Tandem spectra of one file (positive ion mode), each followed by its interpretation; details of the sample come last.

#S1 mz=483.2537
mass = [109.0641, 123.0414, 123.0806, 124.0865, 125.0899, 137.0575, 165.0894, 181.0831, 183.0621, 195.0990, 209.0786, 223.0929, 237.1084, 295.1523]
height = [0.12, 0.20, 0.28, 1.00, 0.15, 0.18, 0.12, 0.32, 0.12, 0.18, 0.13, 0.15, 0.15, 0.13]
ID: Not annotated. Elutes at 696 s.

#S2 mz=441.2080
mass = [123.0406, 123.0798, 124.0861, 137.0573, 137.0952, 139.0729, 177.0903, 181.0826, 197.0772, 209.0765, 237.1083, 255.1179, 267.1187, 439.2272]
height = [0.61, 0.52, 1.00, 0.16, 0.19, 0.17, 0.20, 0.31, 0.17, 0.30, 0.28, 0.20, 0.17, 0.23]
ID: No annotation. Elutes at 697 s.

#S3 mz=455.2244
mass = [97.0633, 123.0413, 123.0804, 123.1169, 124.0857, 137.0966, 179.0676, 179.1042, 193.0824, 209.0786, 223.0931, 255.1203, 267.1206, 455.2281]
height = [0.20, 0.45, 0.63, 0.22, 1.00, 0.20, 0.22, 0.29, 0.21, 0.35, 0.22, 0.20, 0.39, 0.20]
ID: Low-mass fragments fit 123.1169 C9H15+. Elutes at 698 s.

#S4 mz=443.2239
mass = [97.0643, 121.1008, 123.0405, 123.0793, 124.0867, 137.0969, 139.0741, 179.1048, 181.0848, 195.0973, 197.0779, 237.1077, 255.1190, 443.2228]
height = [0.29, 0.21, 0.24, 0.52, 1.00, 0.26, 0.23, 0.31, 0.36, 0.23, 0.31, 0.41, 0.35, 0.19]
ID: Low-mass fragments fit 137.0969 C9H13O+, 121.1008 C9H13+. Elutes at 699 s.

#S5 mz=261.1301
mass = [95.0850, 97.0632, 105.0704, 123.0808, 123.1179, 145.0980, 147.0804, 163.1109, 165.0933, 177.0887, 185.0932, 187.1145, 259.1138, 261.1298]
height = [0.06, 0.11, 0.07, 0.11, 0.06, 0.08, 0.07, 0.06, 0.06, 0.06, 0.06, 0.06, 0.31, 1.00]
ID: Low-mass fragments fit 123.1179 C9H15+, 105.0704 C8H9+, 95.0850 C7H11+. Elutes at 704 s.

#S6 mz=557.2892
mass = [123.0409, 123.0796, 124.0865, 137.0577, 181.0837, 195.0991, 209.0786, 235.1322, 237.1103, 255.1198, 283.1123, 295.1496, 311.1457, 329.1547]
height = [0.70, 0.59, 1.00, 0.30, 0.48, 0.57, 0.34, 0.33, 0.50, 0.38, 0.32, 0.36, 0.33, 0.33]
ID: No annotation. Elutes at 706 s.

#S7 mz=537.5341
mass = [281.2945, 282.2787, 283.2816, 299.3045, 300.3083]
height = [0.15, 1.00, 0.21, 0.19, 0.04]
ann = ["C18H37N2+", "C18H36NO+", "", "C18H39N2O+", ""]
ID: Tentatively N-[2-(hexadecanoylamino)ethyl]hexadecanamide, CCCCCCCCCCCCCCCC(=O)NCCNC(=O)CCCCCCCCCCCCCCC or a related isomer (C34H68N2O2, [M+H]+). Class: Fatty Acyls. Elutes at 707 s.
Possible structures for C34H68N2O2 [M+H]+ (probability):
N-[2-(hexadecanoylamino)ethyl]hexadecanamide, CCCCCCCCCCCCCCCC(=O)NCCNC(=O)CCCCCCCCCCCCCCC: 0.68
not listed: 0.32

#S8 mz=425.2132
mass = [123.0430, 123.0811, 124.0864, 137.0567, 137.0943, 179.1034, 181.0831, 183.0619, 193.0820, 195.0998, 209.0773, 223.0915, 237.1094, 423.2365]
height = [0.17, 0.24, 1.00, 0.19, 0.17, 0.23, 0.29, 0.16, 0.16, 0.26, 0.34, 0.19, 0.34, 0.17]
ann = ["", "C8H11O+", "", "C6H10NaO2+", "C7H14NaO+", "C9H16NaO2+", "C8H14NaO3+", "C7H12NaO4+", "C9H14NaO3+", "C9H16NaO3+", "C9H14NaO4+", "", "C11H18NaO4+", ""]
ID: C20H34NaO8+; most likely C20H34O8 as [M+Na]+. No structure assigned. A better scan would help confirm this. Elutes at 710 s.

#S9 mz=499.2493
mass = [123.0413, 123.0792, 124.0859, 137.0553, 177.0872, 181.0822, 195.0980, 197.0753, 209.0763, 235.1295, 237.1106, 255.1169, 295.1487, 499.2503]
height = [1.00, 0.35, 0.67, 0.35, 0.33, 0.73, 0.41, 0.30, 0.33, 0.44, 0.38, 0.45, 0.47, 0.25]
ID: No annotation. Elutes at 716 s.

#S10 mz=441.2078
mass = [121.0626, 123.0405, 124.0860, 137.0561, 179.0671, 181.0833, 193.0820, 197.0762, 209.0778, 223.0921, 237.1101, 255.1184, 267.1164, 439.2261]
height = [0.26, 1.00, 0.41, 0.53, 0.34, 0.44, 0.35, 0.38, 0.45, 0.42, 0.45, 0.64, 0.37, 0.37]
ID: No annotation. Elutes at 721 s.

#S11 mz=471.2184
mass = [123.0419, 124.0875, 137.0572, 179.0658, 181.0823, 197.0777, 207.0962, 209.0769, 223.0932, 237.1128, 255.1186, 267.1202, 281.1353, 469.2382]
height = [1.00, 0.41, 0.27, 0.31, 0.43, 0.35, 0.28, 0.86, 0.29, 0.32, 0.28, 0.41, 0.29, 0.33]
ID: Unassigned. Elutes at 724 s.

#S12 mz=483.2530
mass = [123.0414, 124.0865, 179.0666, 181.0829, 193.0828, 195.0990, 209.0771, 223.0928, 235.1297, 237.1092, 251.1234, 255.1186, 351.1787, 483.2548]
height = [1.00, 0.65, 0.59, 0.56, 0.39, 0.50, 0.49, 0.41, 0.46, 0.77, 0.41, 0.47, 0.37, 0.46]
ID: Unassigned. Elutes at 725 s.

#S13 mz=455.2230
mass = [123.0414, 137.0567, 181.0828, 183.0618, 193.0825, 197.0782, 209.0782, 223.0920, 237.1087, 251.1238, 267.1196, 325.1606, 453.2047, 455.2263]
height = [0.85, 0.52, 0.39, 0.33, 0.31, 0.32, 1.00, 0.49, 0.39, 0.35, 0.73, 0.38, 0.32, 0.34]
ann = ["", "C6H10NaO2+", "C8H14NaO3+", "C7H12NaO4+", "C9H14NaO3+", "C8H14NaO4+", "C9H14NaO4+", "", "C11H18NaO4+", "C12H20NaO4+", "C12H20NaO5+", "C15H26NaO6+", "", "C21H36NaO9+ (precursor)"]
ID: Tentative composition C21H36NaO9+. A better scan would help confirm this. Elutes at 733 s.

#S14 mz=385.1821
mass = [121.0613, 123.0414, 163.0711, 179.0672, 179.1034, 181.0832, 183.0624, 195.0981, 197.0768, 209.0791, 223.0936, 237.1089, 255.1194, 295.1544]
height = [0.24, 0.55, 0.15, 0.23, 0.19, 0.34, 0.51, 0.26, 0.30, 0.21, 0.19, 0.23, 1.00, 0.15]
ann = ["C6H10NaO+", "", "", "C8H12NaO3+", "C9H16NaO2+", "C8H14NaO3+", "C7H12NaO4+", "C9H16NaO3+", "C8H14NaO4+", "", "C10H16NaO4+", "C11H18NaO4+", "C11H20NaO5+", "C16H23O5+ loss of CH7NaO3"]
ID: Tentative composition C17H30NaO8+. Elutes at 736 s.

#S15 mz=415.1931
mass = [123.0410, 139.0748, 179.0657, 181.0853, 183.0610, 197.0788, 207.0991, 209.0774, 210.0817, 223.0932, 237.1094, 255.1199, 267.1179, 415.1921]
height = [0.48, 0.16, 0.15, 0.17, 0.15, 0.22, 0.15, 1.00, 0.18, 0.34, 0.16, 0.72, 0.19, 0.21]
ann = ["", "C8H11O2+", "", "C10H13O3+", "", "C8H14NaO4+", "C10H16NaO3+", "C9H14NaO4+", "", "C10H16NaO4+", "C11H18NaO4+", "C11H20NaO5+", "", "C18H32NaO9+ (precursor)"]
ID: Tentative composition C18H32NaO9+. This ion alone may not settle the call. Elutes at 737 s.

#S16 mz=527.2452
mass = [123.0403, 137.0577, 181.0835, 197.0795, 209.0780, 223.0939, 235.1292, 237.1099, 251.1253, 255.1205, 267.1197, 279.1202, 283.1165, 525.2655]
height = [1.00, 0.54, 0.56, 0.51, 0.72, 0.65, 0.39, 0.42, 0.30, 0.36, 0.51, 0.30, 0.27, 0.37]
ann = ["", "C6H10NaO2+", "C8H14NaO3+", "", "C9H14NaO4+", "C10H16NaO4+", "C12H20NaO3+", "C11H18NaO4+", "C12H20NaO4+", "C11H20NaO5+", "C12H20NaO5+", "C13H20NaO5+", "", ""]
ID: Tentative composition C24H40NaO11+. This spectrum alone may not be enough to confirm it. Elutes at 739 s.

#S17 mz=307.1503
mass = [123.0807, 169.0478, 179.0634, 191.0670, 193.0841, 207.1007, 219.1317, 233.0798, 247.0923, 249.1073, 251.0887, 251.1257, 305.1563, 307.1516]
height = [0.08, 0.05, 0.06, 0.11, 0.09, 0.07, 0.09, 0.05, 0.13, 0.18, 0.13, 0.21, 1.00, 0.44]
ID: Tentative composition C15H24NaO5+. This spectrum alone may not be enough to confirm it. Elutes at 740 s.

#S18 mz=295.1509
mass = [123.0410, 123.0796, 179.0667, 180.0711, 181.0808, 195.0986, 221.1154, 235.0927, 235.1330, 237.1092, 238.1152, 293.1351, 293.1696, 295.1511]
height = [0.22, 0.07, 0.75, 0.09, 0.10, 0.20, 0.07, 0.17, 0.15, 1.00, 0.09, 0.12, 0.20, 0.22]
ann = ["", "C8H11O+", "C8H12NaO3+", "", "", "C9H16NaO3+", "", "C11H16NaO4+ loss of C3H8O", "C14H19O3+ loss of H5NaO2", "C11H18NaO4+ loss of C3H6O", "", "", "", "C14H24NaO5+ (precursor)"]
ID: Tentative composition C14H24NaO5+. Elutes at 741 s.
Possible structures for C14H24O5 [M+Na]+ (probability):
1,2-bis[(4S)-2,2-dimethyl-1,3-dioxolan-4-yl]but-3-en-2-ol, C=CC(O)(CC1COC(C)(C)O1)C1COC(C)(C)O1: 0.16
not listed: 0.84

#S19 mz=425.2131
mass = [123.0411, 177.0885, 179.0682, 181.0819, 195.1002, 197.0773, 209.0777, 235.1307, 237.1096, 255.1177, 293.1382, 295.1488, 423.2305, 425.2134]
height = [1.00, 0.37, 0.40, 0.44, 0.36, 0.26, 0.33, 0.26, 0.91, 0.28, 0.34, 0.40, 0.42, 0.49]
ann = ["", "C9H14NaO2+", "C8H12NaO3+", "", "", "C8H14NaO4+", "C9H14NaO4+", "C12H20NaO3+", "C11H18NaO4+", "", "", "", "", "C20H34NaO8+ (precursor)"]
ID: C20H34NaO8+; most likely C20H34O8 as [M+Na]+. No structure assigned. Elutes at 743 s.

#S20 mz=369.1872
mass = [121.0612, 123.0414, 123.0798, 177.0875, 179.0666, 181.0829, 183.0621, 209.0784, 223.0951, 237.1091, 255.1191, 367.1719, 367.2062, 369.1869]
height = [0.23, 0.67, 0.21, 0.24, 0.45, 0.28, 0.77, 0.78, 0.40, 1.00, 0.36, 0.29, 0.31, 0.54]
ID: Ranked ion formulas (unconfirmed): C17H30NaO7+ (score 0.10, explains 92%). Elutes at 743 s.

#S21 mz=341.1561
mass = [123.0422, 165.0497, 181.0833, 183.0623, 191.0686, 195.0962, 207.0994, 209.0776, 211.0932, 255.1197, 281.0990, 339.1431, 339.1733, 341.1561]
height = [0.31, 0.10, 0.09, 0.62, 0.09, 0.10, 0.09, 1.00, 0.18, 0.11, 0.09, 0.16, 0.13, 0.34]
ann = ["", "", "C8H14NaO3+", "C7H12NaO4+", "C9H12NaO3+", "", "C10H16NaO3+", "C9H14NaO4+", "C9H16NaO4+", "C11H20NaO5+ loss of C4H6O2", "C12H18NaO6+ loss of C3H8O", "", "", "C15H26NaO7+ (precursor)"]
ID: Tentative composition C15H26NaO7+. This spectrum alone may not be enough to confirm it. Elutes at 745 s.

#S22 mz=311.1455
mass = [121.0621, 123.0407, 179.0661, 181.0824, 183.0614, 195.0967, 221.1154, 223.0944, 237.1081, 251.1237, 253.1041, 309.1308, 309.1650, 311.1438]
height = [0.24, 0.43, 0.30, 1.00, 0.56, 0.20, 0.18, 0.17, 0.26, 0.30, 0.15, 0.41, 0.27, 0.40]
ann = ["C6H10NaO+", "", "", "C8H14NaO3+", "C7H12NaO4+", "", "", "C10H16NaO4+ loss of C4H8O2", "C11H18NaO4+ loss of C3H6O2", "C12H20NaO4+ loss of C2H4O2", "C11H18NaO5+ loss of C3H6O", "", "", "C14H24NaO6+ (precursor)"]
ID: Tentative composition C14H24NaO6+. This spectrum alone may not be enough to confirm it. Elutes at 747 s.

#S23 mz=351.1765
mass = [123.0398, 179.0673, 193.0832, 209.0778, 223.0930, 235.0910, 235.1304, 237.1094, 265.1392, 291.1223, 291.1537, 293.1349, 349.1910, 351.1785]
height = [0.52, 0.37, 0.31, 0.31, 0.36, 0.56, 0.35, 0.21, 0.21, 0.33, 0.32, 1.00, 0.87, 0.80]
ann = ["", "C8H12NaO3+", "C9H14NaO3+", "C9H14NaO4+", "C10H16NaO4+", "", "C12H20NaO3+", "C11H18NaO4+", "C13H22NaO4+ loss of C4H6O2", "C14H20NaO5+ loss of C3H8O", "", "C14H22NaO5+ loss of C3H6O", "", "C17H28NaO6+ (precursor)"]
ID: C17H28NaO6+; most likely C17H28O6 as [M+Na]+. No structure assigned. Elutes at 748 s.

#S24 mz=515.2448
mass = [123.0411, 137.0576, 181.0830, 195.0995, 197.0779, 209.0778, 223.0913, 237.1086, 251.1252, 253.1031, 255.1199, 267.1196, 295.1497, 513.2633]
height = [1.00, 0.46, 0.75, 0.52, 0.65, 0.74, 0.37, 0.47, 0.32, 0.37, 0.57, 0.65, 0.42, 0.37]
ann = ["", "", "", "C7H11N6O+", "", "", "C7H15N2O6+", "", "", "", "", "", "", ""]
ID: Tentative composition C21H35N6O9+. This spectrum alone may not be enough to confirm it. Elutes at 751 s.

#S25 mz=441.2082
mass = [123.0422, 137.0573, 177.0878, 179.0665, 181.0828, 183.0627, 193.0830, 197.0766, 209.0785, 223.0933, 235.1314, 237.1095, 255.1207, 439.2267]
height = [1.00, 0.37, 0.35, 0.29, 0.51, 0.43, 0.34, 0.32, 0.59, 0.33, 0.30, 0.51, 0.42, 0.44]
ann = ["", "C6H10NaO2+", "C9H14NaO2+", "C8H12NaO3+", "C8H14NaO3+", "C7H12NaO4+", "C9H14NaO3+", "", "C9H14NaO4+", "C10H16NaO4+", "", "C11H18NaO4+", "", ""]
ID: Tentative composition C20H34NaO9+. A better scan would help confirm this. Elutes at 754 s.

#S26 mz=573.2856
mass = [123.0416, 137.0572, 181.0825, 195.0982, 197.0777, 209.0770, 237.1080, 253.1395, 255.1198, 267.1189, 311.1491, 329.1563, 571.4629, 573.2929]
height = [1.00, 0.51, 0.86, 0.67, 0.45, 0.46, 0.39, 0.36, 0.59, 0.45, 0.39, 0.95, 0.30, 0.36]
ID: Ranked ion formulas (unconfirmed): C26H46NaO12+ (score 0.08, explains 92%). Elutes at 754 s.

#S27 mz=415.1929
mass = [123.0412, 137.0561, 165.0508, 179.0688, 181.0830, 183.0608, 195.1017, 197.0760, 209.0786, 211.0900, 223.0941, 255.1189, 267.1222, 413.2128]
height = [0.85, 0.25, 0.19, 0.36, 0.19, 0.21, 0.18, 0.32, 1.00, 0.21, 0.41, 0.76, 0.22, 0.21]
ann = ["", "C6H10NaO2+", "C7H10NaO3+", "", "C8H14NaO3+", "", "C11H15O3+", "", "C9H14NaO4+", "", "C10H16NaO4+", "C11H20NaO5+", "C12H20NaO5+", ""]
ID: Tentative composition C18H32NaO9+. This ion alone may not settle the call. Elutes at 757 s.

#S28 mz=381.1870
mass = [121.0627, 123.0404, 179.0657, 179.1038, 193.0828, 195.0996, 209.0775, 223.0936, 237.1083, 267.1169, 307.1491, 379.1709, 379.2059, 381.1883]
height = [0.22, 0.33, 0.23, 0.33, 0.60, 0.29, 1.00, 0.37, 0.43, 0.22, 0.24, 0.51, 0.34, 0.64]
ann = ["C6H10NaO+", "", "", "C9H16NaO2+", "C9H14NaO3+", "C9H16NaO3+", "C9H14NaO4+", "C10H16NaO4+", "C11H18NaO4+", "", "C15H24NaO5+ loss of C3H6O2", "", "", "C18H30NaO7+ (precursor)"]
ID: C18H30NaO7+; most likely C18H30O7 as [M+Na]+. No structure assigned. A better scan would help confirm this. Elutes at 760 s.

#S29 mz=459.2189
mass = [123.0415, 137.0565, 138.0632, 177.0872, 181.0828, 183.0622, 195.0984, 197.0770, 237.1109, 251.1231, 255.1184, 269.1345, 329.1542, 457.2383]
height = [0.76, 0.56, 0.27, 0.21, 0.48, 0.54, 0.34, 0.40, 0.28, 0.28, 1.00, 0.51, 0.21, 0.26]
ann = ["", "C6H10NaO2+", "", "C9H14NaO2+", "C8H14NaO3+", "C7H12NaO4+", "C9H16NaO3+", "C8H14NaO4+", "", "", "C11H20NaO5+", "C12H22NaO5+", "", ""]
ID: Tentative composition C20H36NaO10+. This ion alone may not settle the call. Elutes at 761 s.

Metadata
Organism: Homo sapiens
Instrument: maXis
Extract: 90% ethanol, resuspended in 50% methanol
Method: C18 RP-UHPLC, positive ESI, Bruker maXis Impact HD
Material: feces (swab extract)
Dataset: feeding study
